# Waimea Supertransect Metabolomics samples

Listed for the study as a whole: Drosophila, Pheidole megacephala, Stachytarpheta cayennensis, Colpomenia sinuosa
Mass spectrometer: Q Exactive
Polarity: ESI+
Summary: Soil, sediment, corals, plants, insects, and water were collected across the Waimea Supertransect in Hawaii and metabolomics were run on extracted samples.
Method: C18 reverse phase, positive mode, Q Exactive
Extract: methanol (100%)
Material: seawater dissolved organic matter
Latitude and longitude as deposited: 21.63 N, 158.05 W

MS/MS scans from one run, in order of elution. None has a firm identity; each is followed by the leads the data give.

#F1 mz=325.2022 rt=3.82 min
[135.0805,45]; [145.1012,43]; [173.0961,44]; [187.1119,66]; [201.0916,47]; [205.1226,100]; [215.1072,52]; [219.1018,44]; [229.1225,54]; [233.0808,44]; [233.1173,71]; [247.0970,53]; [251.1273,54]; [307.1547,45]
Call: Probably not a sample metabolite as such: calcium adduct ion, CaC12H33N2O5+.

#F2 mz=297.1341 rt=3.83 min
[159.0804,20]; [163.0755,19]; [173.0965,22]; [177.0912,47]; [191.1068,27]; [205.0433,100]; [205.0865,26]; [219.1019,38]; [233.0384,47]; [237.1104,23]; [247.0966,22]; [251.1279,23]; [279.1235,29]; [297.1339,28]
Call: Ion C15H21O6+, likely [M+H]+ of C15H20O6; structure open.
Fragment ions: 159.0804: C11H11O+ (C4H10O5 lost) | 163.0755: C10H11O2+ (C5H10O4 lost) | 173.0965: C12H13O+ (C3H8O5 lost) | 177.0912: C11H13O2+ (C4H8O4 lost) | 191.1068: C12H15O2+ (C3H6O4 lost) | 205.0865: C12H13O3+ (C3H8O3 lost) | 219.1019: C13H15O3+ (C2H6O3 lost) | 247.0966: C14H15O4+ (CH6O2 lost) | 251.1279: C14H19O4+ (CH2O2 lost) | 279.1235: C15H19O5+ (H2O lost) | 297.1339: C15H21O6+ (precursor)

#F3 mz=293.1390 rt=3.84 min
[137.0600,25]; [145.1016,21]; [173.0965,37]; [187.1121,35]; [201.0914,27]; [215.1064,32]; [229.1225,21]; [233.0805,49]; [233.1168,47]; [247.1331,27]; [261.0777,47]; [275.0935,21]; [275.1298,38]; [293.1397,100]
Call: Composition C16H21O5+; not identified further.
Fragment ions: 137.0600: C8H9O2+ (C8H12O3 lost) | 145.1016: C11H13+ (C5H8O5 lost) | 173.0965: C12H13O+ (C4H8O4 lost) | 187.1121: C13H15O+ (C3H6O4 lost) | 201.0914: C13H13O2+ (C3H8O3 lost) | 229.1225: C15H17O2+ (CH2O2 + H2O lost) | 247.1331: C15H19O3+ (CH2O2 lost) | 275.1298: C16H19O4+ (H2O lost) | 293.1397: C16H21O5+ (precursor)

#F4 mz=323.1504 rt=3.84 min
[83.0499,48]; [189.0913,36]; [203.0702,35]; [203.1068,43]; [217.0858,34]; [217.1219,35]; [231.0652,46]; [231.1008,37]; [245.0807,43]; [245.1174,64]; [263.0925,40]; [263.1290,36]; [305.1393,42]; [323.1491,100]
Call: Ion C17H23O6+, likely [M+H]+ of C17H22O6; structure open.
Fragment ions: 83.0499: C5H7O+ | 189.0913: C12H13O2+ (C5H10O4 lost) | 203.1068: C13H15O2+ (C4H8O4 lost) | 245.1174: C15H17O3+ (C2H6O3 lost) | 263.0925: C14H15O5+ (C3H8O lost) | 263.1290: C15H19O4+ (C2H4O2 lost) | 305.1393: C17H21O5+ (H2O lost) | 323.1491: C17H23O6+ (precursor)

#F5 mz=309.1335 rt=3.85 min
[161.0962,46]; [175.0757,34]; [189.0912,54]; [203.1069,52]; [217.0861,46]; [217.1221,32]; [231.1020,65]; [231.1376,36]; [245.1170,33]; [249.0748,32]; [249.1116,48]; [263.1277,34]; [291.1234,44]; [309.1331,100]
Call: Ion C16H21O6+, likely [M+H]+ of C16H20O6; structure open.
Fragment ions: 161.0962: C11H13O+ (C5H8O5 lost) | 175.0757: C11H11O2+ (C5H10O4 lost) | 189.0912: C12H13O2+ (C4H8O4 lost) | 203.1069: C13H15O2+ (C3H6O4 lost) | 217.0861: C13H13O3+ (C3H8O3 lost) | 231.1020: C14H15O3+ (C2H6O3 lost) | 291.1234: C16H19O5+ (H2O lost) | 309.1331: C16H21O6+ (precursor)

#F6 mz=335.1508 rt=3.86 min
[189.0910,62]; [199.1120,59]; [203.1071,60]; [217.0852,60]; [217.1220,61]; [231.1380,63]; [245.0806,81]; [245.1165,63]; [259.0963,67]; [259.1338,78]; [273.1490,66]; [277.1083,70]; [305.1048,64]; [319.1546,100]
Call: Ion formula probably C18H23O6+. This scan alone may not settle the call.
Fragment ions: 189.0910: C12H13O2+ (C6H10O4 lost) | 199.1120: C14H15O+ (C4H8O5 lost) | 203.1071: C13H15O2+ (C5H8O4 lost) | 259.1338: C16H19O3+ (C2H4O3 lost) | 273.1490: C17H21O3+ (CH2O3 lost) | 277.1083: C15H17O5+ (C3H6O lost)

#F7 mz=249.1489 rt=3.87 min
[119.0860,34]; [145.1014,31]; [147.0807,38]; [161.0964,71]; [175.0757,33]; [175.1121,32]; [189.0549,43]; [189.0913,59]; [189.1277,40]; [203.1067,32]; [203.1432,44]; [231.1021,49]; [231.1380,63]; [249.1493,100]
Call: Ion C15H21O3+, likely [M+H]+ of C15H20O3; structure open.
Fragment ions: 119.0860: C9H11+ (C6H10O3 lost) | 145.1014: C11H13+ (C4H8O3 lost) | 147.0807: C10H11O+ (C5H10O2 lost) | 161.0964: C11H13O+ (C4H8O2 lost) | 175.0757: C11H11O2+ (C4H10O lost) | 175.1121: C12H15O+ (C3H6O2 lost) | 189.0913: C12H13O2+ (C3H8O lost) | 189.1277: C13H17O+ (C2H4O2 lost) | 203.1067: C13H15O2+ (C2H6O lost) | 203.1432: C14H19O+ (CH2O2 lost) | 231.1380: C15H19O2+ (H2O lost) | 249.1493: C15H21O3+ (precursor)

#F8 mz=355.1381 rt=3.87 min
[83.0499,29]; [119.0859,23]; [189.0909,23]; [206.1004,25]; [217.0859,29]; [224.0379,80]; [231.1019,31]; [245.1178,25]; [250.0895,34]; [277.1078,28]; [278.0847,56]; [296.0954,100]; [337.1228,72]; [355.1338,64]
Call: Probably not a sample metabolite as such: calcium adduct ion, CaC15H27N2O3S+.

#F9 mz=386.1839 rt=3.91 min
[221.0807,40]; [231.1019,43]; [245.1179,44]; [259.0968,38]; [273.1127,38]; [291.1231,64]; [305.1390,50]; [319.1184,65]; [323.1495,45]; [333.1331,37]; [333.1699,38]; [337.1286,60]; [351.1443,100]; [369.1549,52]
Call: No annotation.

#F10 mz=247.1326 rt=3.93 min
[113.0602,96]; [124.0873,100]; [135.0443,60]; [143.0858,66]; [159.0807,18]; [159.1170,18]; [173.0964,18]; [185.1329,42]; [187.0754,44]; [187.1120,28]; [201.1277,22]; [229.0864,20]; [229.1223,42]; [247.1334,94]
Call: Composition C15H19O3+; not identified further.
Fragment ions: 113.0602: C6H9O2+ (C9H10O lost) | 135.0443: C8H7O2+ (C7H12O lost) | 143.0858: C11H11+ (C4H8O3 lost) | 159.0807: C11H11O+ (C4H8O2 lost) | 159.1170: C12H15+ (C3H4O3 lost) | 173.0964: C12H13O+ (C3H6O2 lost) | 185.1329: C14H17+ (CH2O3 lost) | 187.0754: C12H11O2+ (C3H8O lost) | 187.1120: C13H15O+ (C2H4O2 lost) | 201.1277: C14H17O+ (CH2O2 lost) | 247.1334: C15H19O3+ (precursor)

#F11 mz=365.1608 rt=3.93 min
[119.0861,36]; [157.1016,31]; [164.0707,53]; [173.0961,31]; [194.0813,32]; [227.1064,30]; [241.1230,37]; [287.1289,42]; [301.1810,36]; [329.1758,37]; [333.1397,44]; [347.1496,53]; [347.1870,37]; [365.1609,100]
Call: Ion C19H25O7+, likely [M+H]+ of C19H24O7; structure open. This scan alone may not settle the call.
Fragment ions: 119.0861: C9H11+ | 157.1016: C12H13+ | 173.0961: C12H13O+ (C7H12O6 lost) | 241.1230: C16H17O2+ (C3H8O5 lost) | 287.1289: C17H19O4+ (C2H6O3 lost) | 347.1496: C19H23O6+ (H2O lost) | 365.1609: C19H25O7+ (precursor)

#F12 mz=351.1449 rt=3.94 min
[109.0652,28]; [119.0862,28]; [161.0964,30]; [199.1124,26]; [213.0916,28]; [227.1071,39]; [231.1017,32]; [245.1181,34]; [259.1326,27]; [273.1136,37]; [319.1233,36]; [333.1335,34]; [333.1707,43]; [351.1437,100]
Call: Ion C18H23O7+, likely [M+H]+ of C18H22O7; structure open.
Fragment ions: 109.0652: C7H9O+ | 119.0862: C9H11+ | 161.0964: C11H13O+ (C7H10O6 lost) | 199.1124: C14H15O+ (C4H8O6 lost) | 213.0916: C14H13O2+ (C4H10O5 lost) | 227.1071: C15H15O2+ (C3H8O5 lost) | 231.1017: C14H15O3+ (C4H8O4 lost) | 245.1181: C15H17O3+ (C3H6O4 lost) | 273.1136: C16H17O4+ (C2H6O3 lost) | 333.1335: C18H21O6+ (H2O lost) | 351.1437: C18H23O7+ (precursor)

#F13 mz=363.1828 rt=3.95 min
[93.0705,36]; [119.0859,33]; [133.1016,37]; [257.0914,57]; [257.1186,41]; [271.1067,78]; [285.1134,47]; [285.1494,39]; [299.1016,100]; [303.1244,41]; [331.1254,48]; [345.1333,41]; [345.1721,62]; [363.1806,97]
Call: Small ions: 133.1016 C10H13+, 119.0859 C9H11+, 93.0705 C7H9+.

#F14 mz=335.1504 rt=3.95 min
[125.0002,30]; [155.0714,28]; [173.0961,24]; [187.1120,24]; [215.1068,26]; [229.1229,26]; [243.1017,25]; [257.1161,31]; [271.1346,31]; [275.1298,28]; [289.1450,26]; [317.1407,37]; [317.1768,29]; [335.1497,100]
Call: Ion formula probably C18H23O6+. This scan alone may not settle the call.
Fragment ions: 155.0714: C8H11O3+ (C10H12O3 lost) | 173.0961: C12H13O+ (C6H10O5 lost) | 187.1120: C13H15O+ (C5H8O5 lost) | 215.1068: C14H15O2+ (C4H8O4 lost) | 229.1229: C15H17O2+ (C3H6O4 lost) | 243.1017: C15H15O3+ (C3H8O3 lost) | 271.1346: C17H19O3+ (CH2O2 + H2O lost) | 275.1298: C16H19O4+ (C2H4O2 lost) | 289.1450: C17H21O4+ (CH2O2 lost) | 317.1407: C18H21O5+ (H2O lost) | 335.1497: C18H23O6+ (precursor)

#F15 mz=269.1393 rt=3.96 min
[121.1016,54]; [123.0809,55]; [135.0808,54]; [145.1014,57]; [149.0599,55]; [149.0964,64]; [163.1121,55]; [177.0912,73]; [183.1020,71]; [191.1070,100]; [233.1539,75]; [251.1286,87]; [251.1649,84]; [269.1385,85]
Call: Ion formula probably C14H21O5+.
Fragment ions: 121.1016: C9H13+ (C5H8O5 lost) | 123.0809: C8H11O+ (C6H10O4 lost) | 135.0808: C9H11O+ (C5H10O4 lost) | 145.1014: C11H13+ (C3H8O5 lost) | 149.0599: C9H9O2+ (C5H12O3 lost) | 149.0964: C10H13O+ (C4H8O4 lost) | 163.1121: C11H15O+ (C3H6O4 lost) | 177.0912: C11H13O2+ (C3H8O3 lost) | 183.1020: C10H15O3+ (C4H6O2 lost) | 191.1070: C12H15O2+ (C2H6O3 lost) | 251.1286: C14H19O4+ (H2O lost) | 269.1385: C14H21O5+ (precursor)

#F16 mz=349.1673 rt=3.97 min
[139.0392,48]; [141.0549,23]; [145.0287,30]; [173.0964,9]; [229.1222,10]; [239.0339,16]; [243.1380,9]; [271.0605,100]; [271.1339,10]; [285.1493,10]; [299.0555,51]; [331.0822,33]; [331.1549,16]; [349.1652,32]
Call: No annotation.

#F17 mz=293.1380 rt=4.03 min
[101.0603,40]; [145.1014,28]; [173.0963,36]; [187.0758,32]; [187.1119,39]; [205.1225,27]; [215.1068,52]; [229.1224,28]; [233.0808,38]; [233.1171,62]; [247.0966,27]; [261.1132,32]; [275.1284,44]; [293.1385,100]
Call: Composition C16H21O5+; not identified further.
Fragment ions: 101.0603: C5H9O2+ (C11H12O3 lost) | 145.1014: C11H13+ (C5H8O5 lost) | 173.0963: C12H13O+ (C4H8O4 lost) | 187.0758: C12H11O2+ (C4H10O3 lost) | 187.1119: C13H15O+ (C3H6O4 lost) | 205.1225: C13H17O2+ (C3H4O3 lost) | 215.1068: C14H15O2+ (C2H6O3 lost) | 229.1224: C15H17O2+ (CH2O2 + H2O lost) | 247.0966: C14H15O4+ (C2H6O lost) | 261.1132: C15H17O4+ (CH4O lost) | 275.1284: C16H19O4+ (H2O lost) | 293.1385: C16H21O5+ (precursor)

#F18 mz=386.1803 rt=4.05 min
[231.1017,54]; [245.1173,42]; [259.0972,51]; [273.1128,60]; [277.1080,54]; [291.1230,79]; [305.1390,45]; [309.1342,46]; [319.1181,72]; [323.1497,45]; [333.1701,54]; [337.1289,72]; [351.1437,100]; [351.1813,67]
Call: Composition C18H28NO8+; not identified further.
Fragment ions: 259.0972: C15H15O4+ (C3H13NO4 lost) | 273.1128: C16H17O4+ (C2H11NO4 lost) | 277.1080: C15H17O5+ (C3H11NO3 lost) | 291.1230: C16H19O5+ (C2H9NO3 lost) | 305.1390: C17H21O5+ (CH7NO3 lost) | 309.1342: C16H21O6+ (C2H7NO2 lost) | 319.1181: C17H19O6+ (CH9NO2 lost) | 323.1497: C17H23O6+ (CH5NO2 lost) | 337.1289: C17H21O7+ (CH7NO lost)

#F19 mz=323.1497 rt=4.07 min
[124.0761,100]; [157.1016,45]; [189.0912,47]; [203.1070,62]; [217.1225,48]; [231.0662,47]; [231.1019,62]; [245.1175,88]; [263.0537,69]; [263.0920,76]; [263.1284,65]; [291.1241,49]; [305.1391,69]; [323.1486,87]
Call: Ion C17H23O6+, likely [M+H]+ of C17H22O6; structure open.
Fragment ions: 157.1016: C12H13+ (C5H10O6 lost) | 189.0912: C12H13O2+ (C5H10O4 lost) | 203.1070: C13H15O2+ (C4H8O4 lost) | 217.1225: C14H17O2+ (C3H6O4 lost) | 231.1019: C14H15O3+ (C3H8O3 lost) | 245.1175: C15H17O3+ (C2H6O3 lost) | 263.0920: C14H15O5+ (C3H8O lost) | 263.1284: C15H19O4+ (C2H4O2 lost) | 291.1241: C16H19O5+ (CH4O lost) | 305.1391: C17H21O5+ (H2O lost) | 323.1486: C17H23O6+ (precursor)

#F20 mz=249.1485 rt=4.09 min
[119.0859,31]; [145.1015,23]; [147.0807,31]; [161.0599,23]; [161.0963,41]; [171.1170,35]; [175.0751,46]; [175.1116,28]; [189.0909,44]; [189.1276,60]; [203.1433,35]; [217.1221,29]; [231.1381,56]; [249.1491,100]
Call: Ion C15H21O3+, likely [M+H]+ of C15H20O3; structure open.
Fragment ions: 119.0859: C9H11+ (C6H10O3 lost) | 145.1015: C11H13+ (C4H8O3 lost) | 147.0807: C10H11O+ (C5H10O2 lost) | 161.0599: C10H9O2+ (C5H12O lost) | 161.0963: C11H13O+ (C4H8O2 lost) | 171.1170: C13H15+ (C2H6O3 lost) | 175.1116: C12H15O+ (C3H6O2 lost) | 189.0909: C12H13O2+ (C3H8O lost) | 189.1276: C13H17O+ (C2H4O2 lost) | 203.1433: C14H19O+ (CH2O2 lost) | 231.1381: C15H19O2+ (H2O lost) | 249.1491: C15H21O3+ (precursor)

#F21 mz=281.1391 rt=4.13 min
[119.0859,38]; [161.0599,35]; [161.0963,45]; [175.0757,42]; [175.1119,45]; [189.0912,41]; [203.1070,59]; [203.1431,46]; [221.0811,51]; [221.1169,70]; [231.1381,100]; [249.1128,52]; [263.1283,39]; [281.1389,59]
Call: Composition C15H21O5+; not identified further.
Fragment ions: 119.0859: C9H11+ (C6H10O5 lost) | 161.0599: C10H9O2+ (C5H12O3 lost) | 161.0963: C11H13O+ (C4H8O4 lost) | 175.0757: C11H11O2+ (C4H10O3 lost) | 175.1119: C12H15O+ (C3H6O4 lost) | 189.0912: C12H13O2+ (C3H8O3 lost) | 203.1070: C13H15O2+ (C2H6O3 lost) | 203.1431: C14H19O+ (CH2O4 lost) | 221.0811: C12H13O4+ (C3H8O lost) | 249.1128: C14H17O4+ (CH4O lost) | 263.1283: C15H19O4+ (H2O lost) | 281.1389: C15H21O5+ (precursor)

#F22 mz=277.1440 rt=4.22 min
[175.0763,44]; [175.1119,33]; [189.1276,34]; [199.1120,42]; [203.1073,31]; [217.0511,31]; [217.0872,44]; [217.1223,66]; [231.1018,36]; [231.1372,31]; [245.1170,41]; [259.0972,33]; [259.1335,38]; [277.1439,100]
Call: Composition C16H21O4+; not identified further.
Fragment ions: 175.0763: C11H11O2+ (C5H10O2 lost) | 175.1119: C12H15O+ (C4H6O3 lost) | 189.1276: C13H17O+ (C3H4O3 lost) | 199.1120: C14H15O+ (C2H6O3 lost) | 203.1073: C13H15O2+ (C3H6O2 lost) | 217.0872: C13H13O3+ (C3H8O lost) | 231.1018: C14H15O3+ (C2H6O lost) | 259.1335: C16H19O3+ (H2O lost) | 277.1439: C16H21O4+ (precursor)

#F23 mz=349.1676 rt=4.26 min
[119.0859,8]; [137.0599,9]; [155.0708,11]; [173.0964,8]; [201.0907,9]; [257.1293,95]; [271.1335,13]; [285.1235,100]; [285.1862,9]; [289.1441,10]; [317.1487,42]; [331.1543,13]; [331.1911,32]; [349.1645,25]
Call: Small ions: 155.0708 C8H11O3+, 119.0859 C9H11+.

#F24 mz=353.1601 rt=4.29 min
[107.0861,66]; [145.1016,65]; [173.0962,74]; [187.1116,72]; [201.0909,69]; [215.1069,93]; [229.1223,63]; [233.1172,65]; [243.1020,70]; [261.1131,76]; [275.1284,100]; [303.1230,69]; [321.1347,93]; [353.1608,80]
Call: Ion formula probably C18H25O7+.
Fragment ions: 107.0861: C8H11+ | 145.1016: C11H13+ | 173.0962: C12H13O+ (C6H12O6 lost) | 187.1116: C13H15O+ (C5H10O6 lost) | 215.1069: C14H15O2+ (C4H10O5 lost) | 243.1020: C15H15O3+ (C3H10O4 lost) | 261.1131: C15H17O4+ (C3H8O3 lost) | 275.1284: C16H19O4+ (C2H6O3 lost) | 303.1230: C17H19O5+ (CH6O2 lost) | 321.1347: C17H21O6+ (CH4O lost) | 353.1608: C18H25O7+ (precursor)

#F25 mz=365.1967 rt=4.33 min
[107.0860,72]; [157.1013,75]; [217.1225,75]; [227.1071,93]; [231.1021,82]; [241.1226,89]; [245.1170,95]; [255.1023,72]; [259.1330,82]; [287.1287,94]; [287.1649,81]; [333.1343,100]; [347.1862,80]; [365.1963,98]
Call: Ion C20H29O6+, likely [M+H]+ of C20H28O6; structure open.
Fragment ions: 107.0860: C8H11+ | 157.1013: C12H13+ | 217.1225: C14H17O2+ (C6H12O4 lost) | 231.1021: C14H15O3+ (C6H14O3 lost) | 259.1330: C16H19O3+ (C4H10O3 lost) | 287.1287: C17H19O4+ (C3H10O2 lost) | 287.1649: C18H23O3+ (C2H6O3 lost) | 347.1862: C20H27O5+ (H2O lost) | 365.1963: C20H29O6+ (precursor)

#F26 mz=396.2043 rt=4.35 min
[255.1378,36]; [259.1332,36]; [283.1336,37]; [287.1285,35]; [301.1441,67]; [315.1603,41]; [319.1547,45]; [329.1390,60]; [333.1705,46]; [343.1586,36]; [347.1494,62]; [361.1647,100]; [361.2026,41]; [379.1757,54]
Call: Unassigned.

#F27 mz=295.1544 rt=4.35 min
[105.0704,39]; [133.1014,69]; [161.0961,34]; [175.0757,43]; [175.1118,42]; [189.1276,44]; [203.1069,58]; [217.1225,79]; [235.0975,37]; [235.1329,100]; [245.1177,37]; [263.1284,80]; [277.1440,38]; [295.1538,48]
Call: Ion C16H23O5+, likely [M+H]+ of C16H22O5; structure open.
Fragment ions: 105.0704: C8H9+ (C8H14O5 lost) | 133.1014: C10H13+ (C6H10O5 lost) | 161.0961: C11H13O+ (C5H10O4 lost) | 175.0757: C11H11O2+ (C5H12O3 lost) | 175.1118: C12H15O+ (C4H8O4 lost) | 189.1276: C13H17O+ (C3H6O4 lost) | 203.1069: C13H15O2+ (C3H8O3 lost) | 217.1225: C14H17O2+ (C2H6O3 lost) | 235.0975: C13H15O4+ (C3H8O lost) | 245.1177: C15H17O3+ (CH6O2 lost) | 263.1284: C15H19O4+ (CH4O lost) | 277.1440: C16H21O4+ (H2O lost) | 295.1538: C16H23O5+ (precursor)

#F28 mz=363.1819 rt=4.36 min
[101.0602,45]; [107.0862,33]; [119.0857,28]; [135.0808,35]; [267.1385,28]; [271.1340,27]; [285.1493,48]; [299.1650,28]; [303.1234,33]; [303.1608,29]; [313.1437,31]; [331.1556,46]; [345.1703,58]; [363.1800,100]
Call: Ion formula probably C20H27O6+. This scan alone may not settle the call.
Fragment ions: 101.0602: C5H9O2+ | 107.0862: C8H11+ | 119.0857: C9H11+ | 135.0808: C9H11O+ | 267.1385: C18H19O2+ (C2H8O4 lost) | 271.1340: C17H19O3+ (C3H8O3 lost) | 285.1493: C18H21O3+ (C2H6O3 lost) | 299.1650: C19H23O3+ (CH2O2 + H2O lost) | 303.1234: C17H19O5+ (C3H8O lost) | 303.1608: C18H23O4+ (C2H4O2 lost) | 313.1437: C19H21O4+ (CH6O2 lost) | 331.1556: C19H23O5+ (CH4O lost) | 345.1703: C20H25O5+ (H2O lost) | 363.1800: C20H27O6+ (precursor)

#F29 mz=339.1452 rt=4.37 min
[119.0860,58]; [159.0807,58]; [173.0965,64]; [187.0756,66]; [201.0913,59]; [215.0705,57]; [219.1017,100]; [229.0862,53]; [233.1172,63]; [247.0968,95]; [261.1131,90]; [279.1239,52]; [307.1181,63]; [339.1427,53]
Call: Ion C17H23O7+, likely [M+H]+ of C17H22O7; structure open.
Fragment ions: 119.0860: C9H11+ | 159.0807: C11H11O+ (C6H12O6 lost) | 173.0965: C12H13O+ (C5H10O6 lost) | 187.0756: C12H11O2+ (C5H12O5 lost) | 201.0913: C13H13O2+ (C4H10O5 lost) | 219.1017: C13H15O3+ (C4H8O4 lost) | 229.0862: C14H13O3+ (C3H10O4 lost) | 247.0968: C14H15O4+ (C3H8O3 lost) | 261.1131: C15H17O4+ (C2H6O3 lost) | 279.1239: C15H19O5+ (C2H4O2 lost) | 307.1181: C16H19O6+ (CH4O lost) | 339.1427: C17H23O7+ (precursor)
